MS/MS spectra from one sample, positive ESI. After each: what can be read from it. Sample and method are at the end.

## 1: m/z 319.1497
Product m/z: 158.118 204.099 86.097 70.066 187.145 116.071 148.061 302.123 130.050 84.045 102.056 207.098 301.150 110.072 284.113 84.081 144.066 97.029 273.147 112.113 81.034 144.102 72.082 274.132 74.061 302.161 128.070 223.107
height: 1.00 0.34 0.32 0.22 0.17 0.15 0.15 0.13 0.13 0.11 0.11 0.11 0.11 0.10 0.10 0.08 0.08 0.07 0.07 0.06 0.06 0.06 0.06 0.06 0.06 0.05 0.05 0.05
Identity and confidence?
Tentative composition C13H23N2O7+. Retention 4.9 min.
Peaks:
- 273.147 C12H21N2O5+
- 207.098 C7H15N2O5+
- 187.145 C9H19N2O2+
- 158.118 C8H16NO2+
- 148.061 C5H10NO4+
- 144.102 C7H14NO2+
- 144.066 C6H10NO3+
- 130.050 C5H8NO3+
- 116.071 C5H10NO2+
- 112.113 C7H14N+
- 102.056 C4H8NO2+
- 97.029 C5H5O2+
- 86.097 C5H12N+
- 84.081 C5H10N+
- 84.045 C4H6NO+
- 81.034 C5H5O+
- 74.061 C3H8NO+
- 72.082 C4H10N+
- 70.066 C4H8N+

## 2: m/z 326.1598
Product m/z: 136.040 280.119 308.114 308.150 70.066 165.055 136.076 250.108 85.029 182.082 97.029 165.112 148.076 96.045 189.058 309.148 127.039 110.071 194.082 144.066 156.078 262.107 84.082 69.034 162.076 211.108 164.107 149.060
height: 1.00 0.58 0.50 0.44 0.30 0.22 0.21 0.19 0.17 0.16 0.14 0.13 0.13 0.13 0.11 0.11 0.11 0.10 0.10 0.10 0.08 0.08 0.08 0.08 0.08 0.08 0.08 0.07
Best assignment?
Tentative composition C16H24NO6+. This spectrum alone may not be enough to confirm it. Retention 4.9 min.
Peaks:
- 308.150 C16H22NO5+
- 280.119 C14H18NO5+
- 250.108 C13H16NO4+
- 194.082 C10H12NO3+
- 182.082 C9H12NO3+
- 165.112 C7H17O4+
- 165.055 C9H9O3+
- 164.107 C10H14NO+
- 149.060 C9H9O2+
- 148.076 C9H10NO+
- 144.066 C6H10NO3+
- 136.076 C8H10NO+
- 136.040 C7H6NO2+
- 127.039 C6H7O3+
- 97.029 C5H5O2+
- 96.045 C5H6NO+
- 85.029 C4H5O2+
- 84.082 C5H10N+
- 70.066 C4H8N+
- 69.034 C4H5O+

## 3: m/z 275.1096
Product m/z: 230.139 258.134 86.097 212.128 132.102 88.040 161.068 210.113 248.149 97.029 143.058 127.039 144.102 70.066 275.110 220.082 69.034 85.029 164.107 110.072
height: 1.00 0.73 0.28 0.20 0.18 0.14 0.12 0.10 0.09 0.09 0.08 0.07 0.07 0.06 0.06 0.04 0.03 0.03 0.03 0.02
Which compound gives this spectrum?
Low-mass fragments fit 97.029 C5H5O2+, 70.066 C4H8N+. No formula scored well. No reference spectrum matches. Retention 5.0 min.

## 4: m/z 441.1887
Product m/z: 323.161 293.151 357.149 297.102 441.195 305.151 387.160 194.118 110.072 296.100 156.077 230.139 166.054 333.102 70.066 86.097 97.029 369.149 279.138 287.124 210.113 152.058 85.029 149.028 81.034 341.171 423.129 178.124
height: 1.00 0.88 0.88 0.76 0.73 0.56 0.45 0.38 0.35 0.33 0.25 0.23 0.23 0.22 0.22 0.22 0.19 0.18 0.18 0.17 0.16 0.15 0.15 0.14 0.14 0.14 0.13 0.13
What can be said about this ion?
Mass differences fit 3 H2O to 387.160, C6H10O5 to 279.138. Low-mass fragments fit 156.077 C6H10N3O2+, 110.072 C5H8N3+, 97.029 C5H5O2+, 86.097 C5H12N+, 85.029 C4H5O2+, 81.034 C5H5O+, 70.066 C4H8N+. Commonly read as 110.072 (histidine immonium), 86.097 (leucine or isoleucine immonium), 70.066 (proline immonium), though other structures fit. No formula scored well. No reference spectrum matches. Retention 4.9 min.

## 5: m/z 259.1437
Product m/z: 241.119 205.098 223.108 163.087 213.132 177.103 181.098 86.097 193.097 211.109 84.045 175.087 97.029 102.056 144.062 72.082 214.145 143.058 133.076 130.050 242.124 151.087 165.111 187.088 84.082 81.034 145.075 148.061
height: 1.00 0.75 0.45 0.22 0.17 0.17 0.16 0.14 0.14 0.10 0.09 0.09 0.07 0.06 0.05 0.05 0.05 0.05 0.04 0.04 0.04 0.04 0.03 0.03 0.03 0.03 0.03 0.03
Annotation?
Mass differences fit C6H6 to 181.098. Low-mass fragments fit 102.056 C4H8NO2+, 97.029 C5H5O2+, 86.097 C5H12N+, 84.045 C4H6NO+, 72.082 C4H10N+. No formula scored well. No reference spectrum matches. Retention 4.9 min.

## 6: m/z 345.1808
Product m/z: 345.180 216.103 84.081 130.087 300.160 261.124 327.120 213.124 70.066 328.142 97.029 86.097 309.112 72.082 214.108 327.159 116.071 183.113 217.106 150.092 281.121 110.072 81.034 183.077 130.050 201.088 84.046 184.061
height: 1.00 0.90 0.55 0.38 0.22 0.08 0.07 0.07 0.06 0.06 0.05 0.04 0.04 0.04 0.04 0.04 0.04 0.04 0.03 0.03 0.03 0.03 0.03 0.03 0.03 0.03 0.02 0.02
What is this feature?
Mass differences fit CH3NO to 300.160. Tentative formulas, best first: C19H25N2O4+ (79% of fragment height). If right, neutral C19H24N2O4, [M+H]+. Assuming C19H25N2O4+: assigned ions: 300.160 C18H22NO3+, 261.124 C14H17N2O3+, 216.103 C13H14NO2+, 214.108 C10H16NO4+, 213.124 C10H17N2O3+, 183.113 C9H15N2O2+, 130.087 C6H12NO2+, 116.071 C5H10NO2+, 97.029 C5H5O2+, 86.097 C5H12N+, 84.081 C5H10N+, 72.082 C4H10N+, 70.066 C4H8N+. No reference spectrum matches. Retention 4.9 min.

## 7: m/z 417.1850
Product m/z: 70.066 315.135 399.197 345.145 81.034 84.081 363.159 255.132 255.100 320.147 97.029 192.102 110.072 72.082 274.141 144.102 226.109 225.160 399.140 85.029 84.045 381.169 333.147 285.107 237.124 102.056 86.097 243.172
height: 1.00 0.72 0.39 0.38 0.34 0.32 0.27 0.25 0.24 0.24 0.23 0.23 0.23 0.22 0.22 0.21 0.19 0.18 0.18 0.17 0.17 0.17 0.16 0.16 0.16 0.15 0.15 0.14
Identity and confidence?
Mass differences fit C6H12O6 to 237.124. Low-mass fragments fit 144.102 C7H14NO2+, 110.072 C5H8N3+, 102.056 C4H8NO2+, 97.029 C5H5O2+, 86.097 C5H12N+, 85.029 C4H5O2+, 84.081 C5H10N+, 84.045 C4H6NO+, 81.034 C5H5O+, 72.082 C4H10N+, 70.066 C4H8N+. Commonly read as 110.072 (histidine immonium), 84.081 (lysine or pipecolate immonium), 84.045 (glutamate or glutamine fragment), though other structures fit. No formula scored well. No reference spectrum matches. Retention 4.9 min.

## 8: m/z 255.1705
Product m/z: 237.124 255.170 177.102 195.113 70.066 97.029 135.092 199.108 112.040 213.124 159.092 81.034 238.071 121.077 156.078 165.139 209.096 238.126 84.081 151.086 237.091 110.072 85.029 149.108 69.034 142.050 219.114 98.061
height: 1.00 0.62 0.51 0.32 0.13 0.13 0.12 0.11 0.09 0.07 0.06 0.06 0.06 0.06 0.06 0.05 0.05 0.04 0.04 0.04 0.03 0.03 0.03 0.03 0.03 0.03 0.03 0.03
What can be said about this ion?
Mass differences fit C4H8 to 199.108. Low-mass fragments fit 165.139 C10H17N2+, 135.092 C8H11N2+, 121.077 C7H9N2+, 112.040 C5H6NO2+, 97.029 C5H5O2+, 81.034 C5H5O+, 70.066 C4H8N+. No formula scored well. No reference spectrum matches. Retention 5.0 min.

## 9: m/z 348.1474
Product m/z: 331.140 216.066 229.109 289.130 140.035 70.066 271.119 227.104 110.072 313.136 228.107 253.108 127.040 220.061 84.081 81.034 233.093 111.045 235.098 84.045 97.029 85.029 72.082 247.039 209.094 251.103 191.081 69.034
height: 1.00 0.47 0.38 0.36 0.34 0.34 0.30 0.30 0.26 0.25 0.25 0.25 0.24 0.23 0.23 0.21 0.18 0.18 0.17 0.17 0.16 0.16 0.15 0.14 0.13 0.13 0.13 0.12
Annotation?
Likely formula C14H22N2O8 ([M+H]+, ion C14H23N2O8+). The selected precursor is its M+1 isotope peak. Retention 5.0 min.

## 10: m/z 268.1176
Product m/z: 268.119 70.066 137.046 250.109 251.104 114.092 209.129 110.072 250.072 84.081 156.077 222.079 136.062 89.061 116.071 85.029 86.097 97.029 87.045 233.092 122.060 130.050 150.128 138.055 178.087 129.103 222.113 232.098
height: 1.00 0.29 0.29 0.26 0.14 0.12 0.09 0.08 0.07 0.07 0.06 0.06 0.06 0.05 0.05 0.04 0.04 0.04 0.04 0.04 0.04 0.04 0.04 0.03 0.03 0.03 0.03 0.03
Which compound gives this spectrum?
Tentative composition C13H18NO5+. Retention 5.0 min.
Peaks:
- 268.119 precursor
- 250.109 C13H16NO4+
- 232.098 C13H14NO3+
- 222.113 C12H16NO3+
- 178.087 C10H12NO2+
- 150.128 C10H16N+
- 138.055 C7H8NO2+
- 130.050 C5H8NO3+
- 122.060 C7H8NO+
- 116.071 C5H10NO2+
- 114.092 C6H12NO+
- 97.029 C5H5O2+
- 89.061 C4H9O2+
- 87.045 C4H7O2+
- 86.097 C5H12N+
- 85.029 C4H5O2+
- 84.081 C5H10N+
- 70.066 C4H8N+

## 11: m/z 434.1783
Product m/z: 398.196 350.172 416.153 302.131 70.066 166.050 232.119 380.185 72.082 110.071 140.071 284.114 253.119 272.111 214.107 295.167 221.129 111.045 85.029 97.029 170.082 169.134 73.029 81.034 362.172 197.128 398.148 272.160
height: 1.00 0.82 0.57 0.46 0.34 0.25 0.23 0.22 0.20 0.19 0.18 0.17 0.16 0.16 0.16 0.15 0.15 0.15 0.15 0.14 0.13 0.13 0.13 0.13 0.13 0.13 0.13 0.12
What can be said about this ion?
Low-mass fragments fit 170.082 C8H12NO3+, 169.134 C9H17N2O+, 140.071 C7H10NO2+, 111.045 C6H7O2+, 110.071 C5H8N3+, 97.029 C5H5O2+, 85.029 C4H5O2+, 81.034 C5H5O+, 73.029 C3H5O2+, 72.082 C4H10N+, 70.066 C4H8N+. Commonly read as 110.071 (histidine immonium), 70.066 (proline immonium), though other structures fit. No formula scored well. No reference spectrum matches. Retention 5.0 min.

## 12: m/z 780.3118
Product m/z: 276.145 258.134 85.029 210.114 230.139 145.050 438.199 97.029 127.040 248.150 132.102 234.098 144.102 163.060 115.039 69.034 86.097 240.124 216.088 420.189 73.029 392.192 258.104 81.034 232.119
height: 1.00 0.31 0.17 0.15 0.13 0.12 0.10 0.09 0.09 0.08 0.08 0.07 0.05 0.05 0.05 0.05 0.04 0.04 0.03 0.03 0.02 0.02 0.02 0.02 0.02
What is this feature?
Likely formula C30H53NO22 ([M+H]+, ion C30H54NO22+). Retention 5.0 min.
Peaks:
- 438.199 C18H32NO11+
- 276.145 C12H22NO6+
- 258.134 C12H20NO5+
- 248.150 C11H22NO5+
- 234.098 C9H16NO6+
- 230.139 C11H20NO4+
- 210.114 C11H16NO3+
- 163.060 C6H11O5+
- 145.050 C6H9O4+
- 144.102 C7H14NO2+
- 132.102 C6H14NO2+
- 127.040 C6H7O3+
- 115.039 C5H7O3+
- 97.029 C5H5O2+
- 86.097 C5H12N+
- 85.029 C4H5O2+
- 69.034 C4H5O+

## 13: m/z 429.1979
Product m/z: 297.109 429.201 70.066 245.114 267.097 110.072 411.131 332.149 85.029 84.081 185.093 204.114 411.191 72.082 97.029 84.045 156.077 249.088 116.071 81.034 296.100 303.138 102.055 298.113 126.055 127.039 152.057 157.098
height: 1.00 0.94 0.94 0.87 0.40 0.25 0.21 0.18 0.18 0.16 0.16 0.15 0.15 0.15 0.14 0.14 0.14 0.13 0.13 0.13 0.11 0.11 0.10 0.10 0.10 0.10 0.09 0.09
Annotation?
Mass differences fit H2O to 411.191. Tentative formulas, best first: C18H29N4O8+ (92% of fragment height). If right, neutral C18H28N4O8, [M+H]+. Assuming C18H29N4O8+: assigned ions: 411.191 C18H27N4O7+, 297.109 C13H17N2O6+, 249.088 C12H13N2O4+, 245.114 C10H17N2O5+, 204.114 C11H14N3O+, 185.093 C8H13N2O3+, 157.098 C7H13N2O2+, 156.077 C6H10N3O2+, 127.039 C6H7O3+, 126.055 C6H8NO2+, 116.071 C5H10NO2+, 110.072 C5H8N3+, 102.055 C4H8NO2+, 97.029 C5H5O2+, 85.029 C4H5O2+, 84.081 C5H10N+, 84.045 C4H6NO+, 81.034 C5H5O+, 72.082 C4H10N+, 70.066 C4H8N+. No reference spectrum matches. Retention 5.0 min.

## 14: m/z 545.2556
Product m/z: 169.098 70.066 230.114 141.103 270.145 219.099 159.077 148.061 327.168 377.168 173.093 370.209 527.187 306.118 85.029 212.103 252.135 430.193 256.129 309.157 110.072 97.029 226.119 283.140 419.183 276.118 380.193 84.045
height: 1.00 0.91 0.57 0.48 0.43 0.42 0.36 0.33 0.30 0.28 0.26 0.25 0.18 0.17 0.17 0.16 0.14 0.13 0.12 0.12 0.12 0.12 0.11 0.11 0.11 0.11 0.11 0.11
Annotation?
Low-mass fragments fit 173.093 C7H13N2O3+, 169.098 C8H13N2O2+, 159.077 C6H11N2O3+, 148.061 C5H10NO4+, 141.103 C7H13N2O+, 110.072 C5H8N3+, 97.029 C5H5O2+, 85.029 C4H5O2+, 84.045 C4H6NO+, 70.066 C4H8N+. Commonly read as 70.066 (proline immonium), though other structures fit. No formula scored well. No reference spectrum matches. Retention 4.9 min.

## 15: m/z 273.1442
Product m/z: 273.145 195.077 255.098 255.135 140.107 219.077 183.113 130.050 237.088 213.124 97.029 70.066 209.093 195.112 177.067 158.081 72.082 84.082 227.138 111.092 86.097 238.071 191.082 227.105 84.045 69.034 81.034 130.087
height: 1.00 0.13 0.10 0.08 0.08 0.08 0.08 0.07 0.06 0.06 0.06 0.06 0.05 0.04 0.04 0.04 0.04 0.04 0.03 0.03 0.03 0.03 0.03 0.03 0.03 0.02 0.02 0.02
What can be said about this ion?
Tentative composition C12H21N2O5+. Retention 5.0 min.
Peaks:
- 273.145 precursor
- 255.135 C12H19N2O4+
- 227.105 C10H15N2O4+
- 213.124 C10H17N2O3+
- 209.093 C10H13N2O3+
- 195.077 C9H11N2O3+
- 191.082 C10H11N2O2+
- 183.113 C9H15N2O2+
- 177.067 C9H9N2O2+
- 158.081 C7H12NO3+
- 140.107 C8H14NO+
- 130.087 C6H12NO2+
- 130.050 C5H8NO3+
- 111.092 C6H11N2+
- 97.029 C5H5O2+
- 86.097 C5H12N+
- 84.082 C5H10N+
- 84.045 C4H6NO+
- 81.034 C5H5O+
- 72.082 C4H10N+
- 70.066 C4H8N+
- 69.034 C4H5O+

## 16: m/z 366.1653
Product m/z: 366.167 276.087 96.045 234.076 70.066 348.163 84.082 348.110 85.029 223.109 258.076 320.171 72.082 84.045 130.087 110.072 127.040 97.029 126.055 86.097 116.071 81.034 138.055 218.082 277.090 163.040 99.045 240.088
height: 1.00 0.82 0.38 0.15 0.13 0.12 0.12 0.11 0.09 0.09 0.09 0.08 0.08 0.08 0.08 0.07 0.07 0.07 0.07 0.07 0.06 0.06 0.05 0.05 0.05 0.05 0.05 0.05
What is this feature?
Reads as metal adduct ion. Retention 4.9 min.

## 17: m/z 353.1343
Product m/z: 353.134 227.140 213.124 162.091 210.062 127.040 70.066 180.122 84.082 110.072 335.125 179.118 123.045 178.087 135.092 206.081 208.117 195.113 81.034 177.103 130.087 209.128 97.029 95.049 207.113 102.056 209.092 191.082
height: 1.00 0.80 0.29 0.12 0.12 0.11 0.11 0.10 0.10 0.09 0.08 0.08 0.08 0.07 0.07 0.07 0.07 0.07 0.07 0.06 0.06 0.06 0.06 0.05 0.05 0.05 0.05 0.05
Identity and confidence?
Mass differences fit H2O to 335.125. Low-mass fragments fit 135.092 C8H11N2+, 130.087 C6H12NO2+, 127.040 C6H7O3+, 123.045 C7H7O2+, 110.072 C5H8N3+, 102.056 C4H8NO2+, 97.029 C5H5O2+, 95.049 C6H7O+, 84.082 C5H10N+, 81.034 C5H5O+, 70.066 C4H8N+. No formula scored well. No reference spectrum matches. Retention 4.9 min.

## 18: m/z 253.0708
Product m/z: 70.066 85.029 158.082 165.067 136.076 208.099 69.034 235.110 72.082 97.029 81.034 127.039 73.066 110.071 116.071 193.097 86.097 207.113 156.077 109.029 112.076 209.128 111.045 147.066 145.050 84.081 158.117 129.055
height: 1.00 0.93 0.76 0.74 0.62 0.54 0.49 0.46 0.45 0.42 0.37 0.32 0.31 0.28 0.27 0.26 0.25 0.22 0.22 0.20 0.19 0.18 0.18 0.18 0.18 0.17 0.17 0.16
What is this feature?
Low-mass fragments fit 156.077 C6H10N3O2+, 145.050 C6H9O4+, 129.055 C6H9O3+, 127.039 C6H7O3+, 116.071 C5H10NO2+, 111.045 C6H7O2+, 110.071 C5H8N3+, 109.029 C6H5O2+, 97.029 C5H5O2+, 85.029 C4H5O2+, 81.034 C5H5O+, 73.066 C4H9O+, 72.082 C4H10N+, 70.066 C4H8N+, 69.034 C4H5O+. Commonly read as 110.071 (histidine immonium), 70.066 (proline immonium), though other structures fit. No formula scored well. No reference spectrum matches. Retention 4.9 min.

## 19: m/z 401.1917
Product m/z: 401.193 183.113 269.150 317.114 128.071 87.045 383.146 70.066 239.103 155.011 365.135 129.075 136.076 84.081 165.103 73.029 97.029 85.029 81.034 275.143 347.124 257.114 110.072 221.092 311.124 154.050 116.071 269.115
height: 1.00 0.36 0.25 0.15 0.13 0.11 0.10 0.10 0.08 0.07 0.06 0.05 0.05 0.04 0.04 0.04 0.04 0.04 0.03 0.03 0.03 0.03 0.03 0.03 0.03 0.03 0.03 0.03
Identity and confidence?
Low-mass fragments fit 154.050 C7H8NO3+, 136.076 C8H10NO+, 128.071 C6H10NO2+, 116.071 C5H10NO2+, 110.072 C5H8N3+, 97.029 C5H5O2+, 87.045 C4H7O2+, 85.029 C4H5O2+, 84.081 C5H10N+, 81.034 C5H5O+, 73.029 C3H5O2+, 70.066 C4H8N+. Commonly read as 70.066 (proline immonium), though other structures fit. No formula scored well. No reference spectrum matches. Retention 4.9 min.

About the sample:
Source given for the study: cereal vinegar sediment (food)
Acquired on: Q Exactive HF-X
Method: positive mode, HSS T3, Q Exactive HF-X
Extract: 80% methanol
Material: cereal vinegar sediment
Study: LC-MS raw data for cereal vinegar sediments
Accession: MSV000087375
